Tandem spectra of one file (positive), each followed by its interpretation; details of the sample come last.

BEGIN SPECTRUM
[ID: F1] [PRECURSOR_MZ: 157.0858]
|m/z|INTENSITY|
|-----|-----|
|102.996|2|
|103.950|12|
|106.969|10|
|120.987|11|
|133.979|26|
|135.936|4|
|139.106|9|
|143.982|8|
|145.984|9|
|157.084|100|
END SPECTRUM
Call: Reads as inorganic or metal-containing ion. This scan alone may not settle the call. Eluted at 4.2 min.

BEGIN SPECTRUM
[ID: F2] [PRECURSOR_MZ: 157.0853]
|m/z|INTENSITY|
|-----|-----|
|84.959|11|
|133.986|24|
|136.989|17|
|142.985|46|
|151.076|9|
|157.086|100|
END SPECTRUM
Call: Best ion formula, uncertain: C6H14NaO3+. This scan alone may not settle the call. Eluted at 4.3 min.

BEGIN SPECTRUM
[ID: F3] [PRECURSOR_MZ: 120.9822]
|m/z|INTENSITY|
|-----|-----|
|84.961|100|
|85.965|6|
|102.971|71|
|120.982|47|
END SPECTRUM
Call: Reads as inorganic or metal-containing ion. This scan alone may not settle the call. Eluted at 4.2 min.

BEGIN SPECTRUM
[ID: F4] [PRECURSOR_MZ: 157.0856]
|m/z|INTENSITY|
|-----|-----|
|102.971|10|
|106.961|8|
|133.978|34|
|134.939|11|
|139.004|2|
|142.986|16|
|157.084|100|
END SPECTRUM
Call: Reads as inorganic or metal-containing ion. Eluted at 4.2 min.

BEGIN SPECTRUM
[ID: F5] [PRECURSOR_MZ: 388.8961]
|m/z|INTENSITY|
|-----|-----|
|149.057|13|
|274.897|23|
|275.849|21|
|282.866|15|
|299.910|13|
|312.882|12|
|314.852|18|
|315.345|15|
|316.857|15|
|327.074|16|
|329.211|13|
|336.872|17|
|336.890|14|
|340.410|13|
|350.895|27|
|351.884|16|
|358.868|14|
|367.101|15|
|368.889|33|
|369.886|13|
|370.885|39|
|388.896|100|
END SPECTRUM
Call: Mass differences fit H2O to 370.885, HF to 368.889. Formula: undetermined. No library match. Eluted at 4.2 min.

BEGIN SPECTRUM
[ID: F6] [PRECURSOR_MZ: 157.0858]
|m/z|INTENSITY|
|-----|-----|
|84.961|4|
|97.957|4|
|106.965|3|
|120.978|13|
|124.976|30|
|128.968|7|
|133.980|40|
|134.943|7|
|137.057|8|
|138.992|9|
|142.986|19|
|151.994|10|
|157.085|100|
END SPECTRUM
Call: Reads as inorganic or metal-containing ion. This scan alone may not settle the call. Eluted at 4.2 min.

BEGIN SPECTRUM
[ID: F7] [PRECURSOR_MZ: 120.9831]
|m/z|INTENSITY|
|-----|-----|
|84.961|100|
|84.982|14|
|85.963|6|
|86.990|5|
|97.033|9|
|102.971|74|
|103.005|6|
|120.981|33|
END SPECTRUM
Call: Reads as inorganic or metal-containing ion. This scan alone may not settle the call. Eluted at 4.2 min.

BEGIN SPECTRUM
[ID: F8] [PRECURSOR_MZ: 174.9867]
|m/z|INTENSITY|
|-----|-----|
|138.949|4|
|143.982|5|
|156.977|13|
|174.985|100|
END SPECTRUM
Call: Reads as inorganic or metal-containing ion. Eluted at 4.2 min.

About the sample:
Source: Homo sapiens
Mass spectrometer: maXis
Study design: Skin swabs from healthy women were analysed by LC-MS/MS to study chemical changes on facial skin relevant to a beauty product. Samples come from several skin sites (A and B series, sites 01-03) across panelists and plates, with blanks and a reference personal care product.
Sample: clinical group: healthy; material: facial skin swab; method: C18 reverse phase, ESI positive, maXis; extract: ethanol-water 1:1
Data set: Shiseido skin samples
